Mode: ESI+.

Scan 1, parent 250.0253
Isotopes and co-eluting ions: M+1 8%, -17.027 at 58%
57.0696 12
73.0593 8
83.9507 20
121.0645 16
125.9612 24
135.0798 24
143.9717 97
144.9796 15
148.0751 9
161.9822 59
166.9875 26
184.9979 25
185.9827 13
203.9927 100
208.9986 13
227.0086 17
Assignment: Likely inorganic or metal-containing ion. Confidence 0.80. Retention time: 45 s. CE 35.

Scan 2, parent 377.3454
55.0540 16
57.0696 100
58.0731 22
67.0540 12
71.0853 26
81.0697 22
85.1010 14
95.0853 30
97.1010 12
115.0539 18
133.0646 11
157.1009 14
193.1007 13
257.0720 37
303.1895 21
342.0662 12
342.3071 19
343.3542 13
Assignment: Probably MG 18:0, C21H42O4, as [M+NH4]+. What was isolated is the M+1 isotope of that ion. Confidence 0.75. The spectrum may be mixed. Retention time: 59 s. CE 35.

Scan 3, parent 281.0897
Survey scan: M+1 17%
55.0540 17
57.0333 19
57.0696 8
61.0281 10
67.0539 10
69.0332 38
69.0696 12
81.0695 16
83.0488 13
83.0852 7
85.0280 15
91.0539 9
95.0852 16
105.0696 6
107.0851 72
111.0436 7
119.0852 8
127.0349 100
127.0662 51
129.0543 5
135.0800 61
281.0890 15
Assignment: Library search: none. Formula candidates: C9H18N2O6P+, score 0.48. Small ions: 135.0800 C9H11O+, 129.0543 C6H9O3+, 119.0852 C9H11+, 111.0436 C6H7O2+, 107.0851 C8H11+, 105.0696 C8H9+, 95.0852 C7H11+, 91.0539 C7H7+, 85.0280 C4H5O2+, 83.0852 C6H11+, 83.0488 C5H7O+, 81.0695 C6H9+, 69.0696 C5H9+, 69.0332 C4H5O+, 67.0539 C5H7+, 61.0281 C2H5O2+, 57.0696 C4H9+, 57.0333 C3H5O+, 55.0540 C4H7+. Retention time: 61 s. CE 35.

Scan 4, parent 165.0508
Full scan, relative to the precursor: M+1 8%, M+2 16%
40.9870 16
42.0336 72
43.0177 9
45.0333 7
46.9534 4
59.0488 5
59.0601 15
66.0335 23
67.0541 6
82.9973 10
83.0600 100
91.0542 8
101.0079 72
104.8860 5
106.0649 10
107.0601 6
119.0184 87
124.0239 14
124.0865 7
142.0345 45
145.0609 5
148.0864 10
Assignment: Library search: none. Formula: undetermined. Small ions: 67.0541 C5H7+, 59.0601 C2H7N2+, 59.0488 C3H7O+, 45.0333 C2H5O+, 43.0177 C2H3O+. Retention time: 8 s. CE 35.

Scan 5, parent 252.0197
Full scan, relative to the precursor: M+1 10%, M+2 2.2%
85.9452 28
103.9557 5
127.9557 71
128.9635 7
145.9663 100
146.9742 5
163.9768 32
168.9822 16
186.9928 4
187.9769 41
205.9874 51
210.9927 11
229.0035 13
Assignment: Likely inorganic or metal-containing ion. Confidence 0.80. Retention time: 61 s. CE 35.

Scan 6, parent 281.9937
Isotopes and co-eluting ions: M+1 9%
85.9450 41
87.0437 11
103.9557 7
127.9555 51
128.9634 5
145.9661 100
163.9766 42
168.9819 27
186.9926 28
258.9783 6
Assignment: Likely inorganic or metal-containing ion. Confidence 0.80. Retention time: 7 s. CE 35.

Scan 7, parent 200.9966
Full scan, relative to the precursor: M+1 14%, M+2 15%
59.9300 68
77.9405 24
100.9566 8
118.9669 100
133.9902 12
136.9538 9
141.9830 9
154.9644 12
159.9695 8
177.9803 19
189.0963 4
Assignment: Likely inorganic or metal-containing ion. Confidence 0.80. Retention time: 6 s. CE 35.

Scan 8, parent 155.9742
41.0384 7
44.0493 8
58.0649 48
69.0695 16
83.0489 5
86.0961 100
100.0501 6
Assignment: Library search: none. Formula: undetermined. The spectrum may be mixed. Retention time: 50 s. CE 35.

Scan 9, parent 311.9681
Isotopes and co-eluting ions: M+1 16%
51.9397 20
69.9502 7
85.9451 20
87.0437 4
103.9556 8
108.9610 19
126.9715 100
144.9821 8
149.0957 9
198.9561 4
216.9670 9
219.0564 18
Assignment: Likely inorganic or metal-containing ion. Confidence 0.80. Retention time: 12 s. CE 35.

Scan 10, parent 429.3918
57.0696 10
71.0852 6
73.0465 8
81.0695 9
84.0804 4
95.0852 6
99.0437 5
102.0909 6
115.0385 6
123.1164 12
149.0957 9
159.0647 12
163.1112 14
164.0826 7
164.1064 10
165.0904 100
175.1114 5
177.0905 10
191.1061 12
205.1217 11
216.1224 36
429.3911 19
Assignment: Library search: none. Formula: undetermined. Small ions: 165.0904 C10H13O2+, 164.1064 C10H14NO+, 163.1112 C11H15O+, 159.0647 C7H11O4+, 149.0957 C10H13O+, 123.1164 C9H15+, 115.0385 C5H7O3+, 102.0909 C5H12NO+, 95.0852 C7H11+, 81.0695 C6H9+, 71.0852 C5H11+, 57.0696 C4H9+. The spectrum may be mixed. Retention time: 56 s. CE 35.

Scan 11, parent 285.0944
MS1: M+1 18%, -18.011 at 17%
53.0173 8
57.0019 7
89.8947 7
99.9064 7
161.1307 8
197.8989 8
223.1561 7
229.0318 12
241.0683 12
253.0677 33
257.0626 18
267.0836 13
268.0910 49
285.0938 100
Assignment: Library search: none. Formula candidates: C11H18NaO7+, score 0.51; C17H17O2S+, score 0.35. Top candidate: [M+Na]+ of C11H18O7. Under C11H18NaO7+: main product ions: 267.0836 C11H16NaO6+, 257.0626 C9H14NaO7+, 253.0677 C10H14NaO6+, 241.0683 C9H14NaO6+, 229.0318 C7H10NaO7+. Losses from the precursor: H2O to 267.0836, C2H4 to 257.0626, CH4O to 253.0677, C4H8 to 229.0318. Retention time: 52 s. CE 35.

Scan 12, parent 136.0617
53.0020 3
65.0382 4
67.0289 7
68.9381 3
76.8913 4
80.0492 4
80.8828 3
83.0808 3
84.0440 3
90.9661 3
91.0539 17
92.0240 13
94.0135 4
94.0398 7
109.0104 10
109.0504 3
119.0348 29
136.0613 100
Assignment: Best ion formula, uncertain: C5H6N5+. The call may need more than this one scan. Confidence 0.84. Retention time: 3 s. CE 35.
Peak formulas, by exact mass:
- 67.0289: C3H3N2+ loss of C2H3N3
- 92.0240: C4H2N3+ loss of CH4N2
- 94.0398: C4H4N3+ loss of CH2N2
- 109.0504: C4H5N4+ loss of HCN
- 119.0348: C5H3N4+ loss of NH3
- 136.0613: C5H6N5+ precursor

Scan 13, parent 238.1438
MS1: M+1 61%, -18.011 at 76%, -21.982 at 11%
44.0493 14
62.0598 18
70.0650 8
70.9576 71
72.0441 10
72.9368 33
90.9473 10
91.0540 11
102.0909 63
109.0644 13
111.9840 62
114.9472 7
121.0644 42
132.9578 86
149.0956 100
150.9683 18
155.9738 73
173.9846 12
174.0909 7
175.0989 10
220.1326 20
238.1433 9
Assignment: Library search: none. Formula: undetermined. Losses from the precursor: H2O to 220.1326. Small ions: 149.0956 C10H13O+, 121.0644 C8H9O+, 109.0644 C7H9O+, 102.0909 C5H12NO+, 91.0540 C7H7+, 72.0441 C3H6NO+, 70.0650 C4H8N+, 62.0598 C2H8NO+, 44.0493 C2H6N+. Retention time: 12 s. CE 35.

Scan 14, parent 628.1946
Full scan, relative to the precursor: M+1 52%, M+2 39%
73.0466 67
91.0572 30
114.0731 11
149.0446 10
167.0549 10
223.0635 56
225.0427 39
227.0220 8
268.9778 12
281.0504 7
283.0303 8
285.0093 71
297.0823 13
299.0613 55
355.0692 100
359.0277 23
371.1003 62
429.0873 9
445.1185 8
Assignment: Likely siloxane background ion. Confidence 0.95. Retention time: 54 s. CE 35.

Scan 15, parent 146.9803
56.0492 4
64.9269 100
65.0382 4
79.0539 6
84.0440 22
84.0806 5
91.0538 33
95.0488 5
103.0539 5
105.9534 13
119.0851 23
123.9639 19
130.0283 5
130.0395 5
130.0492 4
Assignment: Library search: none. Formula: undetermined. The spectrum may be mixed. Retention time: 39 s. CE 35.

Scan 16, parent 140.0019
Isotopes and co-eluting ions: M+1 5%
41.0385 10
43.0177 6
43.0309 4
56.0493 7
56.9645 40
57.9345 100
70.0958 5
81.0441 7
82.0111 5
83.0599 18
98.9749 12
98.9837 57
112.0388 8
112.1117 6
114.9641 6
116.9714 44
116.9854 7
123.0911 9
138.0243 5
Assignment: Likely inorganic or metal-containing ion. Confidence 0.80. Retention time: 5 s. CE 35.

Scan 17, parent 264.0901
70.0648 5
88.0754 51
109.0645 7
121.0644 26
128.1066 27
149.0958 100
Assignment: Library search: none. Formula: undetermined. Small ions: 149.0958 C10H13O+, 128.1066 C7H14NO+, 121.0644 C8H9O+, 109.0645 C7H9O+, 88.0754 C4H10NO+, 70.0648 C4H8N+. The spectrum may be mixed. Retention time: 56 s. CE 35.

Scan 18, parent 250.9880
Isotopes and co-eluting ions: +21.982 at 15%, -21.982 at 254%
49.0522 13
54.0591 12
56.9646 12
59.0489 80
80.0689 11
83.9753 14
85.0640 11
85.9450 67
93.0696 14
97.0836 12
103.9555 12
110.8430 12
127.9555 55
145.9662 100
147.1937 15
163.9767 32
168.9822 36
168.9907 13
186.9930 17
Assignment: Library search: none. Formula: undetermined. Retention time: 8 s. CE 35.

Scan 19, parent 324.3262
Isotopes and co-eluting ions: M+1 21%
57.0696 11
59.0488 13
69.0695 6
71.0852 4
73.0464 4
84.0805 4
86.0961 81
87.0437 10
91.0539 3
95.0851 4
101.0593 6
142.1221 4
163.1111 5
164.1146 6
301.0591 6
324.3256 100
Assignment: [M+H]+ of C21H41NO; a weak lead is 1-piperidin-1-ylhexadecan-1-one, CCCCCCCCCCCCCCCC(=O)N1CCCCC1 or something close to it. Class: Piperidines. Confidence 0.52. Retention time: 55 s. CE 35.
Peak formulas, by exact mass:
- 57.0696: C4H9+
- 59.0488: C3H7O+
- 69.0695: C5H9+
- 71.0852: C5H11+
- 84.0805: C5H10N+
- 86.0961: C5H12N+
- 91.0539: C7H7+
- 95.0851: C7H11+
- 142.1221: C8H16NO+ loss of C13H26
- 324.3256: C21H42NO+ precursor
Possible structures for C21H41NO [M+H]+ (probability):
- 1-piperidin-1-ylhexadecan-1-one, CCCCCCCCCCCCCCCC(=O)N1CCCCC1: 0.52
- not listed: 0.48

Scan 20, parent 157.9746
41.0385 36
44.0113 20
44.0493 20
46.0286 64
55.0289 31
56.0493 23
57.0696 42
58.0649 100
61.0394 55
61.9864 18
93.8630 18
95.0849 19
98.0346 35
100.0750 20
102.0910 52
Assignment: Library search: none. Formula: undetermined. The spectrum may be mixed. Retention time: 7 s. CE 35.

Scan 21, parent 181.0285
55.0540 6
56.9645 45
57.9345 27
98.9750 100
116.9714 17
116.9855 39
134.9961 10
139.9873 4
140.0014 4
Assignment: Likely inorganic or metal-containing ion. Confidence 0.80. Retention time: 6 s. CE 35.

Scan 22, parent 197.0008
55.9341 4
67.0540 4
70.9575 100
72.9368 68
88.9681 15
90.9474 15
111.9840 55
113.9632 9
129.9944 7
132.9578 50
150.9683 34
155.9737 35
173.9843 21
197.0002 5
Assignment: Likely inorganic or metal-containing ion. Confidence 0.80. Retention time: 6 s. CE 35.

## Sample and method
Sample origin: Homo sapiens
Instrument: Thermo Orbitrap Fusion Lumos Tribrid
Study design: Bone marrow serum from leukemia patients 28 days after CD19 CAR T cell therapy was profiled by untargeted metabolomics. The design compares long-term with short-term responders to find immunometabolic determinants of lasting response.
Sample metadata: treatment: CD19 CAR T cell therapy; material: bone marrow serum; time: day 28 after CAR T infusion; clinical group: leukemia, short-term responder to CD19 CAR T therapy; method: HILIC positive
Study: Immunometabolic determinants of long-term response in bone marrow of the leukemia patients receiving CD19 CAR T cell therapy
